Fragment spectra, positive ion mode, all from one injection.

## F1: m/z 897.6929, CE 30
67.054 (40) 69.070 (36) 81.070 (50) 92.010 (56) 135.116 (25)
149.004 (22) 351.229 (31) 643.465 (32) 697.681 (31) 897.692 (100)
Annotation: Ion C57H94NaO6+, likely [M+Na]+ of C57H94O6; structure open. Likely class: Glycerolipids. A better scan would help confirm this. Confidence 0.90. RT 1427 s.

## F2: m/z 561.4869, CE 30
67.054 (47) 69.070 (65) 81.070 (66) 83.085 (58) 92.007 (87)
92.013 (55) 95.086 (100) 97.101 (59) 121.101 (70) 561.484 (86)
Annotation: Tentative composition C36H65O4+. RT 1427 s.

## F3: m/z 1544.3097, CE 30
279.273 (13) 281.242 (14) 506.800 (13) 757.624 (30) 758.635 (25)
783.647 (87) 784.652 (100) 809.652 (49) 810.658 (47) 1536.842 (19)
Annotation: Tentative composition C96H176NaO12+. This ion alone may not settle the call. Some main peaks are unassigned, so the spectrum may be mixed. RT 1428 s.

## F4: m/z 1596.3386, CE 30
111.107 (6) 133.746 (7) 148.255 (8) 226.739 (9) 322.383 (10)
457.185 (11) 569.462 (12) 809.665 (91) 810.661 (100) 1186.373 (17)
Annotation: Tentative composition C100H180NaO12+. This ion alone may not settle the call. Some main peaks are unassigned, so the spectrum may be mixed. RT 1428 s.

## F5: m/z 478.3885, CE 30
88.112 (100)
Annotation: Tentative composition C29H52NO4+. A better scan would help confirm this. Confidence 0.79. RT 1429 s.

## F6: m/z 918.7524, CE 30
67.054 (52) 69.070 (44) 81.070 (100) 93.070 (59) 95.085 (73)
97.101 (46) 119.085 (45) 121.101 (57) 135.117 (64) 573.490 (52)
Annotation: Tentative composition C59H100NO6+. Confidence 0.77. RT 1429 s.

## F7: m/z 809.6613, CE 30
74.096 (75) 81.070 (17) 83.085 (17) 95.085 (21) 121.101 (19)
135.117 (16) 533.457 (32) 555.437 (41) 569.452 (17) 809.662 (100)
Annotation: Assigned ions: 569.452 C35H62NaO4+, 555.437 C34H60NaO4+, 533.457 C34H61O4+, 121.101 C9H13+, 95.085 C7H11+, 81.070 C6H9+. Composition C50H90NaO6+; not identified further. Likely class: Glycerolipids. Confidence 0.95. RT 1430 s.

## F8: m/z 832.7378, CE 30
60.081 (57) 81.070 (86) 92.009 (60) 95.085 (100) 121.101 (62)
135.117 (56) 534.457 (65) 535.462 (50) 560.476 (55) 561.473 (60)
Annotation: Tentative composition C52H98NO6+. Likely class: Glycerolipids. Confidence 0.86. RT 1430 s.

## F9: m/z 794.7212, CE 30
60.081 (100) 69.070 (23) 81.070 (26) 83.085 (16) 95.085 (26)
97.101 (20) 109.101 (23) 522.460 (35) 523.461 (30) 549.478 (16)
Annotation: Fragments: 95.085 C7H11+, 81.070 C6H9+. Tentative composition C49H96NO6+. Likely class: Glycerolipids. Confidence 0.75. RT 1433 s.

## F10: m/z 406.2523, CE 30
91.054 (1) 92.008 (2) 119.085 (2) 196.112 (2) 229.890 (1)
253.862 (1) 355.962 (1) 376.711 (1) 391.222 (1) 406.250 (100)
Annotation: Composition C30H32N+; not identified further. A better scan would help confirm this. RT 1434 s.

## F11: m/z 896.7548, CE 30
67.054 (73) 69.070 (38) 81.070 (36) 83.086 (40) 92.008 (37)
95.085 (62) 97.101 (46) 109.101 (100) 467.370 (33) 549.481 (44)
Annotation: Low-mass fragments fit 109.101 C8H13+, 97.101 C7H13+, 95.085 C7H11+, 83.086 C6H11+, 81.070 C6H9+, 69.070 C5H9+, 67.054 C5H7+. RT 1434 s.

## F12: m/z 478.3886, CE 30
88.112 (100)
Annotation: Tentative composition C29H52NO4+. Likely class: Steroids and steroid derivatives. A better scan would help confirm this. Confidence 0.90. RT 1436 s.

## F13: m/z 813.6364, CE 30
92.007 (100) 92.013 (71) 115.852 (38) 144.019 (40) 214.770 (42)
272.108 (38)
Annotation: Composition C49H90KO6+; not identified further. This ion alone may not settle the call. Some main peaks are unassigned, so the spectrum may be mixed. RT 1436 s.

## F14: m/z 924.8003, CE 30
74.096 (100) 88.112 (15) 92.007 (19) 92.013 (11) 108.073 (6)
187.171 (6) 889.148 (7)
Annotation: Tentative composition C57H107NNaO6+. This ion alone may not settle the call. Confidence 0.86. RT 1437 s.

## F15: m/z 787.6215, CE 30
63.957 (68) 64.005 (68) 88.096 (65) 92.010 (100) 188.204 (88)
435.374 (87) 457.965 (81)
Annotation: Composition C47H88KO6+; not identified further. This ion alone may not settle the call. Some main peaks are unassigned, so the spectrum may be mixed. RT 1440 s.

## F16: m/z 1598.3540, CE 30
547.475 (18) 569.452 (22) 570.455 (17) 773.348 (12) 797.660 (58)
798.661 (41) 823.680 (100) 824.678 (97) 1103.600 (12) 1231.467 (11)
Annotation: Tentative composition C102H181O12+. This ion alone may not settle the call. Some main peaks are unassigned, so the spectrum may be mixed. RT 1441 s.

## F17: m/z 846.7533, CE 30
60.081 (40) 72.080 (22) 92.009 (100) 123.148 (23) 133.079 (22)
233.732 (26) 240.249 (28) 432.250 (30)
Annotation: Tentative composition C53H100NO6+. Some main peaks are unassigned, so the spectrum may be mixed. RT 1442 s.

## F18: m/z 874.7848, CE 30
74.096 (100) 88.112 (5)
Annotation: Tentative composition C55H104NO6+. Confidence 0.83. RT 1442 s.

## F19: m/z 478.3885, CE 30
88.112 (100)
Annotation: Tentative composition C29H52NO4+. Likely class: Steroids and steroid derivatives. A better scan would help confirm this. Confidence 0.90. RT 1443 s.

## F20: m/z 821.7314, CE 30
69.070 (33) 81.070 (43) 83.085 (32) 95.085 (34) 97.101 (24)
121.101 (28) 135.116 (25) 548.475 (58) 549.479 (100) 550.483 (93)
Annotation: Composition C50H97N2O6+; not identified further. This ion alone may not settle the call. Confidence 0.97. RT 1444 s.

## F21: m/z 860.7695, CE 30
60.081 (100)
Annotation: Tentative composition C54H102NO6+. Confidence 0.83. RT 1444 s.

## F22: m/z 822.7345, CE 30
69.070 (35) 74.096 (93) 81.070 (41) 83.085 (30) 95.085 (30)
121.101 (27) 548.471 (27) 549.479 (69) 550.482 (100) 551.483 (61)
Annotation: Low-mass fragments fit 121.101 C9H13+, 95.085 C7H11+, 83.085 C6H11+, 81.070 C6H9+, 74.096 C4H12N+, 69.070 C5H9+. RT 1444 s.

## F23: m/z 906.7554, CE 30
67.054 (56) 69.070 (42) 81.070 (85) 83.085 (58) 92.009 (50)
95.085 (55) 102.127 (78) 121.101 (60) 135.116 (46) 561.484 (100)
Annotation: Main product ions: 121.101 C9H13+, 83.085 C6H11+, 81.070 C6H9+, 67.054 C5H7+. Composition C58H100NO6+; not identified further. Likely class: Glycerolipids. Confidence 0.98. RT 1444 s.

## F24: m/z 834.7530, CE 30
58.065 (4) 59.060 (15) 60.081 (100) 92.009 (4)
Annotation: Tentative composition C52H100NO6+. Confidence 0.67. RT 1445 s.

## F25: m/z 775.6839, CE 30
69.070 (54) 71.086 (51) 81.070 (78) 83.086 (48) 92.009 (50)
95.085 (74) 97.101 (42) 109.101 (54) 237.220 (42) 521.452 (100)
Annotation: Fragments: 95.085 C7H11+, 81.070 C6H9+, 69.070 C5H9+. Composition C49H91O6+; not identified further. Likely class: Glycerolipids. Confidence 0.96. RT 1445 s.

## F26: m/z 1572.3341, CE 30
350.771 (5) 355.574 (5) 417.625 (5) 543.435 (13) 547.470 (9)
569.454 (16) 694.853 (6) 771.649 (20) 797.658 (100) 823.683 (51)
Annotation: Tentative composition C98H180NaO12+. This ion alone may not settle the call. Some main peaks are unassigned, so the spectrum may be mixed. RT 1446 s.

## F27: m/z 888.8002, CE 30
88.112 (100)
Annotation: Tentative composition C56H106NO6+. A better scan would help confirm this. Confidence 0.85. RT 1447 s.

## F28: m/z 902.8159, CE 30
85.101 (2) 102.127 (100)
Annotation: Composition C57H108NO6+; not identified further. Likely class: Glycerolipids. Confidence 0.98. RT 1447 s.

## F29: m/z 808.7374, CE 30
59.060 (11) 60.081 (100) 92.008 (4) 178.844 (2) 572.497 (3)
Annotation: Composition C50H98NO6+; not identified further. A better scan would help confirm this. Confidence 0.90. RT 1448 s.

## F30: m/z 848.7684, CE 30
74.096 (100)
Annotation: Composition C53H102NO6+; not identified further. Likely class: Glycerolipids. A better scan would help confirm this. Confidence 0.93. RT 1449 s.

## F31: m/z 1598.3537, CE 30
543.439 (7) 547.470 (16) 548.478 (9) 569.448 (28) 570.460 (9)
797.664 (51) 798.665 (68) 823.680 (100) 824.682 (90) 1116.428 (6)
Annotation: Tentative composition C102H181O12+. This ion alone may not settle the call. Some main peaks are unassigned, so the spectrum may be mixed. RT 1449 s.

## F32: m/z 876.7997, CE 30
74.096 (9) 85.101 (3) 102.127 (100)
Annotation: Tentative composition C55H106NO6+. Likely class: Glycerolipids. Confidence 0.85. RT 1450 s.

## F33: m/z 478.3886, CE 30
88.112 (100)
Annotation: Composition C29H52NO4+; not identified further. Likely class: Steroids and steroid derivatives. A better scan would help confirm this. Confidence 0.91. RT 1450 s.

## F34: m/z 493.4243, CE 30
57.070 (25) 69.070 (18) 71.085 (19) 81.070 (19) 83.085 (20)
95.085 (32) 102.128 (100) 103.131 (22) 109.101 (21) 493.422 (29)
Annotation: Composition C31H57O4+; not identified further. May be an in-source fragment. Confidence 0.98. RT 1450 s.

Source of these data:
Organism: Mus musculus
Acquired on: Thermo Q Exactive Orbitrap
Dose: 100 uM
Material: differentiated adipocytes (cultured cells)
Strain: 3T3-L1
Genotype: wild type
Time: 96 h
Treatment: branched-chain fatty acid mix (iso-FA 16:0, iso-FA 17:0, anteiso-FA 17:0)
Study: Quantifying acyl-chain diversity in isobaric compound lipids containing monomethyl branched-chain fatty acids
